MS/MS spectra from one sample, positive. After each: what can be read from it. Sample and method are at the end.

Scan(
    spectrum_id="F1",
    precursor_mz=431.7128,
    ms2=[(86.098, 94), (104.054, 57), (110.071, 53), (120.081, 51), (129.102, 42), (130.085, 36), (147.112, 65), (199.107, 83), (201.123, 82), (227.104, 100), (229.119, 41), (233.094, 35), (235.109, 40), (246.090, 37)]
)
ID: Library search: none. No formula scored well. Fragments with one fitting formula: 110.071 C5H8N3+. Commonly read as 110.071 (histidine immonium), though other structures fit. Eluted at 179 s.

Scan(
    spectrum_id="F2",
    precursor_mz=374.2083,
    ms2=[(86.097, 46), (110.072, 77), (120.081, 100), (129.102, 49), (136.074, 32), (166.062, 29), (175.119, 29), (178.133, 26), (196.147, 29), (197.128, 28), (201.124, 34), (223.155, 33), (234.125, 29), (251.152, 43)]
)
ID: Tentative composition C20H28N3O4+. Another ion of the same compound would help confirm this. Eluted at 178 s.
Fragment ions: 86.097 C5H12N+; 110.072 C5H8N3+; 166.062 C7H8N3O2+; 178.133 C10H16N3+; 197.128 C10H17N2O2+; 234.125 C14H18O3+•; 251.152 C14H21NO3+•

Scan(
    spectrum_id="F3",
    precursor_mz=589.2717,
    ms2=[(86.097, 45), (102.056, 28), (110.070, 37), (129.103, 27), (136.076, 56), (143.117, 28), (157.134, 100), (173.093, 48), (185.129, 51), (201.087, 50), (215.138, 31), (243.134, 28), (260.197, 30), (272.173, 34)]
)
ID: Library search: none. No formula scored well. Fragments with one fitting formula: 157.134 C8H17N2O+, 136.076 C8H10NO+, 86.097 C5H12N+. Commonly read as 136.076 (tyrosine immonium), 86.097 (leucine or isoleucine immonium), though other structures fit. Eluted at 177 s.

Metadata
Species: Mus musculus
Instrument: impact
Study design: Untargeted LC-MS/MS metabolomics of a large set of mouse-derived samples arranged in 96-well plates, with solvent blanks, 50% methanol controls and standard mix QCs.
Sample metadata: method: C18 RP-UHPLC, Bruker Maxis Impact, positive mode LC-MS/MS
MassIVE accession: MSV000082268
